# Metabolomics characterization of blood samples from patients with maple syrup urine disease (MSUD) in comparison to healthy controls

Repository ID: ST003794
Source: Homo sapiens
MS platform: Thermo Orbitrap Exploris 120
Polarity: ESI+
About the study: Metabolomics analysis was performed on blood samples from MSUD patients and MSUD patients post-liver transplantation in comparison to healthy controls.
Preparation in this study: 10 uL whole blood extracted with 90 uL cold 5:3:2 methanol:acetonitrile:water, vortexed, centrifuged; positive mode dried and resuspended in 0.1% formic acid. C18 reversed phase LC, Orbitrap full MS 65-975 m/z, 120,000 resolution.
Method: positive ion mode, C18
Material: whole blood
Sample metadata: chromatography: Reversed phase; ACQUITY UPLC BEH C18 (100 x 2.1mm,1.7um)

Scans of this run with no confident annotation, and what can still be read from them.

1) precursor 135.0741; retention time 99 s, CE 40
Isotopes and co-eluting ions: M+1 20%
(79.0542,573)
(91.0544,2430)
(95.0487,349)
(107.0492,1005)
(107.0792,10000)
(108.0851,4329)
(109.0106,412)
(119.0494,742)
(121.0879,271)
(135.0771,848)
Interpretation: Mass differences fit CO to 107.0792.

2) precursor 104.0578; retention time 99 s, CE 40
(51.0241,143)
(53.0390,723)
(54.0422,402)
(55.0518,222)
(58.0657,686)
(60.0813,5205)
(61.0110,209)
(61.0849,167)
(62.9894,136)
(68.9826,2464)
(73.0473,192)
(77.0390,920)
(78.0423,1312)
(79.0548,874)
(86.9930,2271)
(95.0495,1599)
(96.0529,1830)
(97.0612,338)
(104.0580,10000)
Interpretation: Best ion formula, uncertain: C8H7+. What was isolated is the M+1 isotope of that ion. The spectrum may be mixed.

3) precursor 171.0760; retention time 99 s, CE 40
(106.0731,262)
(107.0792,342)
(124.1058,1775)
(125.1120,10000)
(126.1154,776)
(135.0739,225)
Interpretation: Best ion formula, uncertain: C7H11N2O3+. Another ion of the same compound would help confirm this. Much of the strong signal is not assigned to this ion. The spectrum may be mixed.
